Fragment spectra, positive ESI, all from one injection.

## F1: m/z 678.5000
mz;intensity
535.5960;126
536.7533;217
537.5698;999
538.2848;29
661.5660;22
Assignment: Likely inorganic or metal-containing ion. (p = 0.80). tR 1091 s.

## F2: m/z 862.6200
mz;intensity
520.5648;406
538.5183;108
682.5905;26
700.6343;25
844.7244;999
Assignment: Ion formula C46H88NO13+; adduct and structure open. A better scan would help confirm this. Some main peaks are unassigned, so the spectrum may be mixed. tR 1102 s.

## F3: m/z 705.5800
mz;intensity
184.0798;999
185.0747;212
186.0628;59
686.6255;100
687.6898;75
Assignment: Tentative composition C40H82O7P+. A better scan would help confirm this. Some main peaks are unassigned, so the spectrum may be mixed. tR 1104 s.

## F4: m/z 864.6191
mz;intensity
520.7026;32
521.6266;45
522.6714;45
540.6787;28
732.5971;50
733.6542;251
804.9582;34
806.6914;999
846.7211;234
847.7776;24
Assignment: Tentative composition C46H88NO13+. The selected precursor is its M+2 isotope peak. tR 1106 s.

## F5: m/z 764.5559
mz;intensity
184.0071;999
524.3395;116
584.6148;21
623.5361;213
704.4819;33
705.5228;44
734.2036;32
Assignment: Tentative composition C44H79NO7P+. (p = 0.61). tR 1108 s.
Peaks:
705.5228: C42H74O6P+ (C2H5NO lost)

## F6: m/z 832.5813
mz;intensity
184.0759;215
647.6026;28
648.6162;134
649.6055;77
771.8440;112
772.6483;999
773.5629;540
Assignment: Tentative composition C48H83NO8P+. Some main peaks are unassigned, so the spectrum may be mixed. tR 1134 s.

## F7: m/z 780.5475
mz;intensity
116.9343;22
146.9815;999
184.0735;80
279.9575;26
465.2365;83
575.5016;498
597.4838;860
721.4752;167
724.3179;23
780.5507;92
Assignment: C42H80NNaO8P+; most likely C42H80NO8P as [M+Na]+. No structure assigned. (p = 0.83). tR 1148 s.
Peaks:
146.9815: C2H5NaO4P+
465.2365: C23H39NaO6P+
721.4752: C39H71NaO8P+ (C3H9N lost)
780.5507: C42H80NNaO8P+ precursor

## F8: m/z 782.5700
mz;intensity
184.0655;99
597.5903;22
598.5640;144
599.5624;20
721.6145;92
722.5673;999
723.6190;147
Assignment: Tentative composition C44H81NO8P+. A better scan would help confirm this. tR 1150 s.

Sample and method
Acquired on: LTQ Velos ETD
Run type: pooled QC
Method: LC-MS/MS lipidomics, positive mode
Data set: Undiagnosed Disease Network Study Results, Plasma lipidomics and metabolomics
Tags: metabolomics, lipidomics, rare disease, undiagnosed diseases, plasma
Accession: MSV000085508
